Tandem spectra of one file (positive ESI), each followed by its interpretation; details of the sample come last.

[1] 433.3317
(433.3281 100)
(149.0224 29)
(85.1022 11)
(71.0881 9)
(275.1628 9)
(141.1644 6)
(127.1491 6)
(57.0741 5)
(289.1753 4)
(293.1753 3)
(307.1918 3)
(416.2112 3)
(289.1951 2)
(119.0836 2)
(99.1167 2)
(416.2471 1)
Ion C27H45O4+, likely [M+H]+ of C27H44O4; structure open. Likely class: Benzene and substituted derivatives. RT 5.1 min.
Ranked candidates for C27H44O4 [M+H]+: 2-O-decyl 1-O-nonyl benzene-1,2-dicarboxylate, CCCCCCCCCCOC(=O)c1ccccc1C(=O)OCCCCCCCCC, p=30%; CC(C)CCCCCCCOC(=O)c1ccccc1C(=O)OCCCCCCC(C)C, p=3%; CC(CCCOC(=O)c1ccccc1C(=O)OCCC(C)CC(C)(C)C)CC(C)(C)C (in silico), p=3%; not listed, p=64%

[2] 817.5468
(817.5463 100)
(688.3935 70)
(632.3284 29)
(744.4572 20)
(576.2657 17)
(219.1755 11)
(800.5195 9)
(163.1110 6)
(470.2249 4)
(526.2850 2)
Tentative composition C48H73N4O7+. A better scan would help confirm this. RT 5.1 min.

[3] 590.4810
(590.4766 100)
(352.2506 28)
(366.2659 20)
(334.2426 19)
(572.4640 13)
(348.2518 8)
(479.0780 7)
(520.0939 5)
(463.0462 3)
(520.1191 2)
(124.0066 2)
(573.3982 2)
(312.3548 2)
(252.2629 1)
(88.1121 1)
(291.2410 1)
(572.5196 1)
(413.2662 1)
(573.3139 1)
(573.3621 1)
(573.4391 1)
Ion C33H68NO5S+, likely [M+H]+ of C33H67NO5S; structure open. A better scan would help confirm this. RT 5.1 min.
Ranked candidates for C33H67NO5S [M+H]+: 2-(hexadecanoylamino)-3-hydroxyheptadecane-1-sulfonic acid, CCCCCCCCCCCCCCCC(=O)NC(CS(=O)(=O)O)C(O)CCCCCCCCCCCCCC, p=30%; not listed, p=70%

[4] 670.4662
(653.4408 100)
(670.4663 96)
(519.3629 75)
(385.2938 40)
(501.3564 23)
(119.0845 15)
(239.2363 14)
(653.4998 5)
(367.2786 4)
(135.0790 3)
Main product ions: 653.4408 C40H61O7+, 501.3564 C31H49O5+, 385.2938 C22H41O5+, 119.0845 C9H11+. Tentative composition C40H64NO7+. RT 5.2 min.

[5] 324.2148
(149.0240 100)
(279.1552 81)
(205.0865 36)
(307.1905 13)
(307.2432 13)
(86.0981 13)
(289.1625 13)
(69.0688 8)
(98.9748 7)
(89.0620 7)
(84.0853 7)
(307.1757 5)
Tentative composition C18H30NO4+. A better scan would help confirm this. RT 5.2 min.

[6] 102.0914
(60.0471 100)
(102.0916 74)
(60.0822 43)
Tentative composition C5H12NO+. RT 5.3 min.

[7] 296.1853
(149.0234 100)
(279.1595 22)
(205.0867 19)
[M+NH4]+ of C16H22O4; a weak lead is Dibutyl phthalate, CCCCOC(=O)c1ccccc1C(=O)OCCCC or something close to it. RT 5.3 min.
Ranked candidates for C16H22O4 [M+NH4]+: Dibutyl phthalate, CCCCOC(=O)c1ccccc1C(=O)OCCCC, p=53%; Diisobutyl phthalate, CC(C)COC(=O)c1ccccc1C(=O)OCC(C)C, p=3%; not listed, p=44%

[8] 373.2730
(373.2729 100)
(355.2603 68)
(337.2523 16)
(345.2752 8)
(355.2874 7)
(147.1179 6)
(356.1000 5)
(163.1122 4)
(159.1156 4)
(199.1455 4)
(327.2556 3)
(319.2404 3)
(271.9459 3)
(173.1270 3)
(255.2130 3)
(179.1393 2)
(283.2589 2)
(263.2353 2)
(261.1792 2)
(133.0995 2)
Assigned ions: 355.2603 C24H35O2+, 337.2523 C24H33O+, 163.1122 C11H15O+, 159.1156 C12H15+. Ion C24H37O3+, likely [M+H]+ of C24H36O3; structure open. Likely class: Steroids and steroid derivatives. RT 5.3 min.

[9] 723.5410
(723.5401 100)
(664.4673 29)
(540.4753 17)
Tentatively the lipid SM 34:2;O2 (C39H77N2O6P, [M+Na]+). RT 5.3 min.

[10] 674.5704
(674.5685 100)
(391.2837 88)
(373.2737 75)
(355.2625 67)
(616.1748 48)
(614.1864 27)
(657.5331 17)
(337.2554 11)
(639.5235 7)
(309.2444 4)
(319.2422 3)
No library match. Tentative formulas, best first: C42H76NO5+ 0.46. RT 5.3 min.

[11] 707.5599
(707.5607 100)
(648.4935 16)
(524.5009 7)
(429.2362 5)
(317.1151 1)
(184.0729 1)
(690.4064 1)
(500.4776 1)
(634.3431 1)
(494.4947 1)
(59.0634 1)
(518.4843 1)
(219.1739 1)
Tentatively the lipid SM 33:1;O3 (C38H77N2O7P, [M+H]+). What was isolated is the M+2 isotope of that ion. RT 5.3 min.

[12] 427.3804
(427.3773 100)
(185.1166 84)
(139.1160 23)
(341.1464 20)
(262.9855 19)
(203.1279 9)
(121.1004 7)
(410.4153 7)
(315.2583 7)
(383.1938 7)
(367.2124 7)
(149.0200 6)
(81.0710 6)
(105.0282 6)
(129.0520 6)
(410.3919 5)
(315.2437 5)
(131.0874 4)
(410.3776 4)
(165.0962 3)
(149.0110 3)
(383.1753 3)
Ion C26H51O4+, likely [M+H]+ of C26H50O4; structure open. A better scan would help confirm this. RT 5.3 min.
Ranked candidates for C26H50O4 [M+H]+: Dioctyl sebacate, CCCCCCCCOC(=O)CCCCCCCCC(=O)OCCCCCCCC, p=28%; bis (2ethylhexyl) sebacate, CCCCC(CC)COC(=O)CCCCCCCCC(=O)OCC(CC)CCCC, p=11%; bis(6-methylheptyl) decanedioate, CC(C)CCCCCOC(=O)CCCCCCCCC(=O)OCCCCCC(C)C, p=3%; not listed, p=58%

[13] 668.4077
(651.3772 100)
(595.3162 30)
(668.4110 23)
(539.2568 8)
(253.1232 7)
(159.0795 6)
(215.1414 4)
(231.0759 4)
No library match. Tentative formulas, best first: C32H59N3NaO10+ 0.17; C38H58N3O5S+ 0.09. RT 5.4 min.

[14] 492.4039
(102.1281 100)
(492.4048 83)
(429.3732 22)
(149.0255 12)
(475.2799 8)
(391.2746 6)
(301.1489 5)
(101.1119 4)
Tentative composition C30H54NO4+. A better scan would help confirm this. RT 5.5 min.

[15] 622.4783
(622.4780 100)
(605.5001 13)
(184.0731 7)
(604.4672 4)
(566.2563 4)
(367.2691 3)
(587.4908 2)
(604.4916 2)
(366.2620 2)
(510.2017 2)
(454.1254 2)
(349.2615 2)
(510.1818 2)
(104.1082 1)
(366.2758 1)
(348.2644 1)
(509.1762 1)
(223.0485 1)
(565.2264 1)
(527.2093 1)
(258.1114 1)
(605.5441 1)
Tentative composition C33H69NO7P+. A better scan would help confirm this. RT 5.6 min.

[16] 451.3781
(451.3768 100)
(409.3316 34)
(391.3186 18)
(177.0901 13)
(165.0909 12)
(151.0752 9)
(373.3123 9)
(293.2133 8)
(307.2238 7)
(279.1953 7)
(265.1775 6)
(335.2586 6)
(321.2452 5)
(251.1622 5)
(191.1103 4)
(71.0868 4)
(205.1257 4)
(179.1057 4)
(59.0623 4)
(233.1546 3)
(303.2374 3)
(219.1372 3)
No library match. Tentative formulas, best first: C28H51O4+ 0.77. The first would be C28H50O4 as [M+H]+. Mass differences fit C3H6 to 409.3316. RT 5.6 min.

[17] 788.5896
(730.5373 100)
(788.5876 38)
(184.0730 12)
Tentative composition C42H83N3O8P+. RT 5.6 min.
Ranked candidates for C42H82N3O8P [M+H]+: CCCCCCCCCCCCCCCC(=O)OCC(COP(=O)([O-])OCC[N+](C)(C)C)OC(=O)CCCCCCCCCCCCC1(CCCC)N=N1, p=14%; CCCCCCCCCCCCCCCCCC(=O)OCC(COP(=O)([O-])OCC[N+](C)(C)C)OC(=O)CCCCCCCCCCC1(CCCC)N=N1, p=5%; CCCCCCCCCCCCCCCCCC(=O)OCC(COP(=O)([O-])OCC[N+](C)(C)C)OC(=O)CCCCC1(CCCCCCCCCC)N=N1, p=3%; not listed, p=78%

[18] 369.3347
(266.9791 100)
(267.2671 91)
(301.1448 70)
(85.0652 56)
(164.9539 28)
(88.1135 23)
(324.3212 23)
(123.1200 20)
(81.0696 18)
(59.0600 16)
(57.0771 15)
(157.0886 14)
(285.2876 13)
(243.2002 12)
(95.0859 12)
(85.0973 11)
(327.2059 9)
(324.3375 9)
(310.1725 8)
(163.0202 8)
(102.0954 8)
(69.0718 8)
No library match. No formula scored well. Small ions: 95.0859 C7H11+, 85.0652 C5H9O+, 81.0696 C6H9+, 59.0600 C2H7N2+. RT 5.6 min.

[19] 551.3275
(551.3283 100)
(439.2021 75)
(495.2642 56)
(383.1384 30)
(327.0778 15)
Main product ions: 495.2642 C30H40O4P+, 439.2021 C26H32O4P+. [M+H]+ of C34H47O4P; best candidate, uncertain: bis(2,4-ditert-butylphenyl) phenyl phosphate, CC(C)(C)c1ccc(OP(=O)(Oc2ccccc2)Oc2ccc(C(C)(C)C)cc2C(C)(C)C)c(C(C)(C)C)c1. Likely class: Organic phosphoric acids and derivatives. RT 5.7 min.
Ranked candidates for C34H47O4P [M+H]+: bis(2,4-ditert-butylphenyl) phenyl phosphate, CC(C)(C)c1ccc(OP(=O)(Oc2ccccc2)Oc2ccc(C(C)(C)C)cc2C(C)(C)C)c(C(C)(C)C)c1, p=55%; not listed, p=45%

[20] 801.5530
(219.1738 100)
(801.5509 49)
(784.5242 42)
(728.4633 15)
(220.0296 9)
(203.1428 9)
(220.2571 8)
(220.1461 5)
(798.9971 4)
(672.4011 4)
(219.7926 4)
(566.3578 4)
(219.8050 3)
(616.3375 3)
[M+NH4]+ of C48H69N3O6; best candidate, uncertain: Irganox 3114, CC(C)(C)c1cc(Cn2c(=O)n(Cc3cc(C(C)(C)C)c(O)c(C(C)(C)C)c3)c(=O)n(Cc3cc(C(C)(C)C)c(O)c(C(C)(C)C)c3)c2=O)cc(C(C)(C)C)c1O. Likely class: Benzene and substituted derivatives. RT 5.7 min.
Ranked candidates for C48H69N3O6 [M+NH4]+: Irganox 3114, CC(C)(C)c1cc(Cn2c(=O)n(Cc3cc(C(C)(C)C)c(O)c(C(C)(C)C)c3)c(=O)n(Cc3cc(C(C)(C)C)c(O)c(C(C)(C)C)c3)c2=O)cc(C(C)(C)C)c1O, p=66%; not listed, p=34%

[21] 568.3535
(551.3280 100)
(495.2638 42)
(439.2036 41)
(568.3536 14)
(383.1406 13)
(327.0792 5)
Ion C34H51NO4P+, likely [M+NH4]+ of C34H47O4P; structure open. RT 5.7 min.
Ranked candidates for C34H47O4P [M+NH4]+: bis(2,4-ditert-butylphenyl) phenyl phosphate, CC(C)(C)c1ccc(OP(=O)(Oc2ccccc2)Oc2ccc(C(C)(C)C)cc2C(C)(C)C)c(C(C)(C)C)c1, p=22%; CC(C)(C)c1ccc(OP(=O)(Oc2ccc(C(C)(C)C)cc2)Oc2ccc(C(C)(C)C)cc2C(C)(C)C)cc1 (in silico), p=12%; not listed, p=66%

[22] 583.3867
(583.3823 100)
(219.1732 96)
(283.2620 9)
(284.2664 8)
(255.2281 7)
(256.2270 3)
Peaks explained: 283.2620 C18H35O2+, 219.1732 C15H23O+. Tentative composition C33H51N4O5+. RT 5.7 min.
Ranked candidates for C33H47N3O5 [M+NH4]+: CC(C)(C)c1cc(Cn2c(=O)[nH]c(=O)n(Cc3cc(C(C)(C)C)c(O)c(C(C)(C)C)c3)c2=O)cc(C(C)(C)C)c1O, p=27%; not listed, p=73%

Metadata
Species: Mus musculus
Strain: C57BL/6
Material: plasma
Treatment: high-fat diet plus streptozotocin, diet reversed to control
Time: 24 weeks of age
Title: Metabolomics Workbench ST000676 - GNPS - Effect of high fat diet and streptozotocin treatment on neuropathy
